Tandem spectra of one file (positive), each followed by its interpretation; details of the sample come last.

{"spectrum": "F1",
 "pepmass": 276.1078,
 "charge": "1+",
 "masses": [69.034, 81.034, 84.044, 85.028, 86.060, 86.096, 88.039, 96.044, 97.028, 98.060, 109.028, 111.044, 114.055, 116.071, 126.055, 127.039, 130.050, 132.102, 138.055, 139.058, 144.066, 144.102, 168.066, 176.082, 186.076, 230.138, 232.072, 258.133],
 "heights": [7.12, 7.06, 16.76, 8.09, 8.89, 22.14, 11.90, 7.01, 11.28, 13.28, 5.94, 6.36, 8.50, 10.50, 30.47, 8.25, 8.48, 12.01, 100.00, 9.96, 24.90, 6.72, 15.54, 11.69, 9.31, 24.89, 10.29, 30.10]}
Precursor loses C5H8O4 to 144.066. [M+H-H2O]+ of C11H19NO8; best candidate, uncertain: N-Acetylmuramic Acid, CC(=O)NC1C(O)OC(CO)C(O)C1OC(C)C(=O)O. Class: Organooxygen compounds. Confidence 0.67. It comes off at 0.4 min.
Ranked candidates: N-Acetylmuramic Acid, CC(=O)NC1C(O)OC(CO)C(O)C1OC(C)C(=O)O as [M+H-H2O]+, p=67% | CC(O)=NC1C2OCC(O2)C(O)C1OC(C)C(=O)O as [M+H]+, p=17% | none of these, p=16%

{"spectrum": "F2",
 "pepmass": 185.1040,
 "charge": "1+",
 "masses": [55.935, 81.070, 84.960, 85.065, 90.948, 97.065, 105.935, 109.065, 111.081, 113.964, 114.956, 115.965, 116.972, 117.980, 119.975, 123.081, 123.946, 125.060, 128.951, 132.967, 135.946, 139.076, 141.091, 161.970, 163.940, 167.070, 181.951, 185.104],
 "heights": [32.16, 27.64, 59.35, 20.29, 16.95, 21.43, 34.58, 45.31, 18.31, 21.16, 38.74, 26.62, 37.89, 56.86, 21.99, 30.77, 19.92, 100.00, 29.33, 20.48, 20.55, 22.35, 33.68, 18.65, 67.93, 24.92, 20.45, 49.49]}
By mass alone: 141.091 C8H13O2+, 125.060 C7H9O2+, 123.081 C8H11O+, 109.065 C7H9O+, 81.070 C6H9+. It comes off at 0.9 min.

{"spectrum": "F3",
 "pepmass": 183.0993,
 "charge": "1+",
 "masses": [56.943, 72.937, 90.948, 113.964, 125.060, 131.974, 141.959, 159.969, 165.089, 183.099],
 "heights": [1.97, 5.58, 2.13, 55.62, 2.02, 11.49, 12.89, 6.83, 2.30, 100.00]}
Reads as inorganic or metal-containing ion. Confidence 0.80. It comes off at 0.9 min.

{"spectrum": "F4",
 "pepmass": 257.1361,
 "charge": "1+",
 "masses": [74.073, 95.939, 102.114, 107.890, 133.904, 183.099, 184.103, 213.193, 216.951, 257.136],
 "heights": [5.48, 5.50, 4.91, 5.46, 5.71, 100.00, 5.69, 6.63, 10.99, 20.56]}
Ion formula probably C11H22NaO5+. Confidence 0.83. It comes off at 1.7 min.

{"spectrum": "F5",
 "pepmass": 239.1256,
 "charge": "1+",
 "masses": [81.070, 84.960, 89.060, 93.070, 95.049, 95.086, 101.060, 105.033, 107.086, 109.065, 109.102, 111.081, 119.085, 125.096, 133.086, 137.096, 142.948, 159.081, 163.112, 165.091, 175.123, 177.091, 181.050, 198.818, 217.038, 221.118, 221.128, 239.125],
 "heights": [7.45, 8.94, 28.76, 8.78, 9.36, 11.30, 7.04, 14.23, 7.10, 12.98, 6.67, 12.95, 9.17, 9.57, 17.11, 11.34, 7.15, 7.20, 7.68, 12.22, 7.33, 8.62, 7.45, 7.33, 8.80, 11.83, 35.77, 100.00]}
By mass alone: 165.091 C10H13O2+, 133.086 C6H13O3+, 111.081 C7H11O+, 95.086 C7H11+, 89.060 C4H9O2+. It comes off at 2.2 min.

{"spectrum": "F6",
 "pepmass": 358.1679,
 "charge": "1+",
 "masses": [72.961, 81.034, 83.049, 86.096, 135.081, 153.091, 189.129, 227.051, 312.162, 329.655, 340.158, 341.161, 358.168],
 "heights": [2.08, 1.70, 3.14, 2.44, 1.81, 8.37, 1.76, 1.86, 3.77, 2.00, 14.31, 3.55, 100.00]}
Precursor loses H2O to 340.158, CH2O2 to 312.162. By mass alone: 135.081 C9H11O+, 86.096 C5H12N+, 83.049 C5H7O+, 81.034 C5H5O+. Formula candidates: C17H28NO5S+ 0.47. It comes off at 2.5 min.

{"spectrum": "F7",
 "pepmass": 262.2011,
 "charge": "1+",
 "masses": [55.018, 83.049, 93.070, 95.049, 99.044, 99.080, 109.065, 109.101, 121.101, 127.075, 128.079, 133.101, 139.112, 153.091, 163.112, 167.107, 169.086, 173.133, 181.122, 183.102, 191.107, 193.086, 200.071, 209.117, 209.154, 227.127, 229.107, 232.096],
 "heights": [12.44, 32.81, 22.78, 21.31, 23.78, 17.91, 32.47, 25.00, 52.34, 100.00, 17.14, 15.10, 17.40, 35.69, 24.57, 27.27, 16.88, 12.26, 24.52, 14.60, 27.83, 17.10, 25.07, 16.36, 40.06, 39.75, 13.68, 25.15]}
C13H28NO4+; most likely C13H24O4 as [M+NH4]+. No structure assigned. Confidence 0.83. It comes off at 2.6 min.

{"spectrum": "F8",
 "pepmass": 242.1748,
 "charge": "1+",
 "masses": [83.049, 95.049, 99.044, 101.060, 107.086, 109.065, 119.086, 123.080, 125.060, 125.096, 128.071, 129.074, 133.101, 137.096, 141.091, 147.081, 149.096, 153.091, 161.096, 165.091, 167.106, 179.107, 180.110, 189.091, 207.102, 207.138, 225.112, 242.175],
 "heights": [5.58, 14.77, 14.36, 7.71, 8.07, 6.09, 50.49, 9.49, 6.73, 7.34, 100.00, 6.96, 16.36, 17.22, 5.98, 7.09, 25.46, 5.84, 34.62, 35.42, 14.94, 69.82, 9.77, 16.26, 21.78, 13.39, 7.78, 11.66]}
Precursor loses H2O + NH3 to 207.138. Ion formula probably C13H24NO3+. Confidence 0.78. It comes off at 2.6 min.

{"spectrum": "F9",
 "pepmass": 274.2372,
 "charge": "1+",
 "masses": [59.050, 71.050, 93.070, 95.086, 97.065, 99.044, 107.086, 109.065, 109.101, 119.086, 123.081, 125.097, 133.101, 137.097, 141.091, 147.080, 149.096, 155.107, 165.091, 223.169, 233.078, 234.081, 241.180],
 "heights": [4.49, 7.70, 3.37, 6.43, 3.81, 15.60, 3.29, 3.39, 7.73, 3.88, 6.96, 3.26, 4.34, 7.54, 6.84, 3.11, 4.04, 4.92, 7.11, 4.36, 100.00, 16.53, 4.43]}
By mass alone: 71.050 C4H7O+. It comes off at 3.2 min.

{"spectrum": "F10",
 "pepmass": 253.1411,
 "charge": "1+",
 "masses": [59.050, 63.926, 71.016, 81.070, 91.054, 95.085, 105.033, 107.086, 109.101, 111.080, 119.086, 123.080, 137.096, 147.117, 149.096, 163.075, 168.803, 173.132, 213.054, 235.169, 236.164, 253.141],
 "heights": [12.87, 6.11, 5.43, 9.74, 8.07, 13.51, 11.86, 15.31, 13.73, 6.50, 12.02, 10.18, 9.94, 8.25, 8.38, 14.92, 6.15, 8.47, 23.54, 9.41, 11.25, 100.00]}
C12H22NaO4+; most likely C12H22O4 as [M+Na]+. No structure assigned. Another ion of the same compound would help confirm this. Confidence 0.93. It comes off at 3.9 min.

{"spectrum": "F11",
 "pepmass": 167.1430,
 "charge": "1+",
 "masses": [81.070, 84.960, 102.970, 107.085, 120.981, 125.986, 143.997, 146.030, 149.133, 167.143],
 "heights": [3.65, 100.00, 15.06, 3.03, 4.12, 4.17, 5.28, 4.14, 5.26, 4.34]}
Ion formula C11H19O+; adduct and structure open. Some main peaks are unassigned, so the spectrum may be mixed. It comes off at 3.9 min.

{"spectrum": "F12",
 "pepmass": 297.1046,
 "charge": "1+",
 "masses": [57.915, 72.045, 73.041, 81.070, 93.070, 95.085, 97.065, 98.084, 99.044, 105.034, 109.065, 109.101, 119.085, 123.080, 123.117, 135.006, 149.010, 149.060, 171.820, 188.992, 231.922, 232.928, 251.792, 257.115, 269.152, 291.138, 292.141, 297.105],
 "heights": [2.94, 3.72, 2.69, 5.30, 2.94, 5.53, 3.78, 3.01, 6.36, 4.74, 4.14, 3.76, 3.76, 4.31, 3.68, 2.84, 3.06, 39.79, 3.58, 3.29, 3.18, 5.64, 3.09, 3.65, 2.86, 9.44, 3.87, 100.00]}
By mass alone: 109.065 C7H9O+, 99.044 C5H7O2+, 97.065 C6H9O+, 95.085 C7H11+, 81.070 C6H9+. It comes off at 4.0 min.

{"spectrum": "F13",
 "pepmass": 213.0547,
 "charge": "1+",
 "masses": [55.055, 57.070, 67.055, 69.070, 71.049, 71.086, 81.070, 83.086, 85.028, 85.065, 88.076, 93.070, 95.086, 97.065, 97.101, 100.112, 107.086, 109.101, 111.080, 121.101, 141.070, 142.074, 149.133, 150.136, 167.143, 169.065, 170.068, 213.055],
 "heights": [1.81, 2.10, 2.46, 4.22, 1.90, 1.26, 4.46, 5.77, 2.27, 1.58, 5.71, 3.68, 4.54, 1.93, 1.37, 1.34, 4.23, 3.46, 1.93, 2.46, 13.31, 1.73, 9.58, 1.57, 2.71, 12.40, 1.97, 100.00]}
Precursor loses CO2 to 169.065. Tentatively urolithin B, O=c1oc2cc(O)ccc2c2ccccc12 or a related isomer (C13H8O3, [M+H]+). It comes off at 4.0 min.

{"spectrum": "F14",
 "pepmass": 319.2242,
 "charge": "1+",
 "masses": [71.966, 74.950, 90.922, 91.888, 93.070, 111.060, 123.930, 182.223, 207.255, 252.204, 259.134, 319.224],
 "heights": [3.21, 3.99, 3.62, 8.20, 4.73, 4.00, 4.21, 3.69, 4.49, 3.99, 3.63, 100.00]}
Ion formula C18H32NaO3+; adduct and structure open. Another ion of the same compound would help confirm this. It comes off at 4.5 min.

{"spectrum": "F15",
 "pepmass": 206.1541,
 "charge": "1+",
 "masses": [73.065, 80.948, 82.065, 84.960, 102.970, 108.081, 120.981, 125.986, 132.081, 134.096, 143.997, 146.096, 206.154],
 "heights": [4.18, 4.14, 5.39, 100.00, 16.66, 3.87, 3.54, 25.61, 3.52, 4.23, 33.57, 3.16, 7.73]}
Ion formula probably C13H20NO+. Some main peaks are unassigned, so the spectrum may be mixed. It comes off at 4.9 min.

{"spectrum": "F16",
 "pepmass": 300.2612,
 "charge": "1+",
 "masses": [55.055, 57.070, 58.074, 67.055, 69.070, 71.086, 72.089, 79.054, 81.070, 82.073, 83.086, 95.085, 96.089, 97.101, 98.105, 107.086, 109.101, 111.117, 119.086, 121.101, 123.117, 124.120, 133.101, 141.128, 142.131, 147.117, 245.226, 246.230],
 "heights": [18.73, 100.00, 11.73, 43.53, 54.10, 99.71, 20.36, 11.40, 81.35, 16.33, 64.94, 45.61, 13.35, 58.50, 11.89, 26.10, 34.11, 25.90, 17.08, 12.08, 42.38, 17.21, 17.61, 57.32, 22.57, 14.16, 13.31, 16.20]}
Precursor loses 3 H2O to 246.230. C18H35O3+; most likely C18H34O3 as [M+H]+. No structure assigned. Class: Fatty Acyls. What was isolated is the M+1 isotope of that ion. Confidence 0.78. It comes off at 6.1 min.

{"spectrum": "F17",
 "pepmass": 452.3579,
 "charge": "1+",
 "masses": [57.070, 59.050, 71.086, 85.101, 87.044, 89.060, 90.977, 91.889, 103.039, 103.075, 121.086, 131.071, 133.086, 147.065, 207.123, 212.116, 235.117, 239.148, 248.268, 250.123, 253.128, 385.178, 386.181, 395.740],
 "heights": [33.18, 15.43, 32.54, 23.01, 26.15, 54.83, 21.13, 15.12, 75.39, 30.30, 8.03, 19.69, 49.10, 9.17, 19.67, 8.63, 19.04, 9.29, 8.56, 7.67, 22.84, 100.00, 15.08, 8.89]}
C23H50NO7+; most likely C23H46O7 as [M+NH4]+. No structure assigned. Class: Carboxylic acids and derivatives. Confidence 0.97. It comes off at 6.3 min.
Ranked candidates for C23H46O7 [M+NH4]+: CCCCCCCCCCCCCOCCOCCOCCOCCOCC(=O)O, p=30% | CCCCCCCCCCCCCOC(=O)COCCOCCOCCOCCO, p=18% | none of these, p=52%

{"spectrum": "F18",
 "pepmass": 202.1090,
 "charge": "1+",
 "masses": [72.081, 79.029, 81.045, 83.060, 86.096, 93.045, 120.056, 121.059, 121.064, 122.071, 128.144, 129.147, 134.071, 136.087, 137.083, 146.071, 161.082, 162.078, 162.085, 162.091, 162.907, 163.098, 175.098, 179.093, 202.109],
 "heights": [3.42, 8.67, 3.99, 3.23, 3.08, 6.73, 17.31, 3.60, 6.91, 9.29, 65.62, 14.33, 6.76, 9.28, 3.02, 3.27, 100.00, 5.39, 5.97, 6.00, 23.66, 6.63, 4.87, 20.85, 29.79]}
Ion formula C10H12N5+; adduct and structure open. It comes off at 7.2 min.

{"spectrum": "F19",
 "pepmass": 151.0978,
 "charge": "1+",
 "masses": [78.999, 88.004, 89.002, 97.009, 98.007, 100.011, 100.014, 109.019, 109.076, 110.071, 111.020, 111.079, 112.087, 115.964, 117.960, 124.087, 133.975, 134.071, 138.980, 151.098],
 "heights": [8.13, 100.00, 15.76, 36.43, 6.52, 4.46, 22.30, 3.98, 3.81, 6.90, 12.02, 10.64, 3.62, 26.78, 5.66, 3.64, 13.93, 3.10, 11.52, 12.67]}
Ion formula C7H11N4+; adduct and structure open. A better scan would help confirm this. Some main peaks are unassigned, so the spectrum may be mixed. It comes off at 8.3 min.

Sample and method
Sample origin: Homo sapiens
MS platform: Q Exactive
Sample metadata: material: stool; method: positive mode, Q Exactive; clinical group: schizophrenia
Study: Schizophrenia and aging study
Repository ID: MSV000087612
